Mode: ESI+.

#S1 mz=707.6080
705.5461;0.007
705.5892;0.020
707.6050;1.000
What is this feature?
Tentative composition C44H84ClN2S+. A better scan would help confirm this. It comes off at 11.1 min.

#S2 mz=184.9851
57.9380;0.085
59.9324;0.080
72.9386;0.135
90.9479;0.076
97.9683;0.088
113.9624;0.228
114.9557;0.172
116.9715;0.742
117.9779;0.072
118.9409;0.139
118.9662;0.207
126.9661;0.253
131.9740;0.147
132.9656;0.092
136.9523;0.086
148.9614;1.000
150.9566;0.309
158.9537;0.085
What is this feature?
Reads as inorganic or metal-containing ion. It comes off at 13.2 min.

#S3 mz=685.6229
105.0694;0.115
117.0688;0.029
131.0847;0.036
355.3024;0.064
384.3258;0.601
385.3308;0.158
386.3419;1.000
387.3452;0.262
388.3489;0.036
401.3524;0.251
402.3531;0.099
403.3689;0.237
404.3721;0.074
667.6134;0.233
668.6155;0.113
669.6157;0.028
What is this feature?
Tentative composition C44H81N2O3+. It comes off at 11.1 min.
Assigned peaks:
- 667.6134 C44H79N2O2+ (loss of H2O)
- 403.3689 C26H47N2O+
- 401.3524 C26H45N2O+
- 386.3419 C26H44NO+
- 384.3258 C26H42NO+
- 355.3024 C25H39O+
- 105.0694 C8H9+
Ranked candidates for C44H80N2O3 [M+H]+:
- CCCCCCCCCCCCCCCCCC(=O)NCc1cccc(CNC(=O)CCCCCCCCCCC(O)CCCCCC)c1, p=0.26
- something else, p=0.74

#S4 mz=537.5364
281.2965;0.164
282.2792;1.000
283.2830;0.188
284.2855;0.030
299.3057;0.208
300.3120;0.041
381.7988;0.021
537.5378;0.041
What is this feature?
[M+H]+ of C34H68N2O2; a weak lead is N-[2-(hexadecanoylamino)ethyl]hexadecanamide, CCCCCCCCCCCCCCCC(=O)NCCNC(=O)CCCCCCCCCCCCCCC or something close to it. It comes off at 12.0 min.
Assigned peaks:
- 537.5378 C34H69N2O2+ precursor
- 299.3057 C18H39N2O+
- 282.2792 C18H36NO+
- 281.2965 C18H37N2+
Ranked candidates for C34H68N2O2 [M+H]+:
- N-[2-(hexadecanoylamino)ethyl]hexadecanamide, CCCCCCCCCCCCCCCC(=O)NCCNC(=O)CCCCCCCCCCCCCCC, p=0.68
- something else, p=0.32

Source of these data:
Mass spectrometer: maXis
Sample metadata: method: C18 UHPLC, positive mode, maXis Impact; run type: blank
Dataset: GFOP - Food - Beverage - plate28 beverage
Repository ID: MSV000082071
